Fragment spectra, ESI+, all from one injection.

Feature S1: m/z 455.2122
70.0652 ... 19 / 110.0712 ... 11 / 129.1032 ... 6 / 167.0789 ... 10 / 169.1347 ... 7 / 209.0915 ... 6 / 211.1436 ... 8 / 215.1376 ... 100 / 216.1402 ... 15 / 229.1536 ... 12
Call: C20H31N4O8+; most likely C20H30N4O8 as [M+H]+. No structure assigned. Likely class: Polypeptides. This scan alone may not settle the call. Elutes at 134 s.
Structure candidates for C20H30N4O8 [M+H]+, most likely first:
  CC(C)C(NC(=O)C1CCCN1C(=O)C(CCC(=O)O)NC(=O)C1CCC(=O)N1)C(=O)O (in silico), p=18%
  none of these, p=82%
Peak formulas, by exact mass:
  229.1536 C11H21N2O3+
  215.1376 C10H19N2O3+
  211.1436 C11H19N2O2+
  209.0915 C10H13N2O3+
  110.0712 C5H8N3+
  70.0652 C4H8N+

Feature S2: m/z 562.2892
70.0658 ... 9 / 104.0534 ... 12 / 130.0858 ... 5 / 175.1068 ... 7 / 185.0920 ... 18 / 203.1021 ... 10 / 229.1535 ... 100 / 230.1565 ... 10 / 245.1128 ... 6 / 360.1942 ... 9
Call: C24H44N5O8S+; most likely C24H43N5O8S as [M+H]+. No structure assigned. Elutes at 163 s.
Peak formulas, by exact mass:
  360.1942 C16H30N3O4S+
  245.1128 C10H17N2O5+
  229.1535 C11H21N2O3+
  203.1021 C8H15N2O4+
  185.0920 C8H13N2O3+
  175.1068 C7H15N2O3+
  130.0858 C6H12NO2+
  104.0534 C4H10NS+
  70.0658 C4H8N+

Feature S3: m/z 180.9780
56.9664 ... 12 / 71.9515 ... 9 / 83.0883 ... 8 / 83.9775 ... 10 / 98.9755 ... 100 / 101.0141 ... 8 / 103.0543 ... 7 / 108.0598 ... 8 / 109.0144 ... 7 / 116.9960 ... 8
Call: Reads as inorganic or metal-containing ion. This scan alone may not settle the call. Elutes at 290 s.

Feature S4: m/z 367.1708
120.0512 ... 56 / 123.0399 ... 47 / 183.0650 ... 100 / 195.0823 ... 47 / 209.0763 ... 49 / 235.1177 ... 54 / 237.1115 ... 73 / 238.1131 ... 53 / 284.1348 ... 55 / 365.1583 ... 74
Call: Best ion formula, uncertain: C17H28NaO7+. This spectrum alone may not be enough to confirm it. Elutes at 741 s.

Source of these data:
Mass spectrometer: impact
Setting: static 24-well plate, 37 C
Time: 72 h
Medium: LB
Run type: medium control
Dataset: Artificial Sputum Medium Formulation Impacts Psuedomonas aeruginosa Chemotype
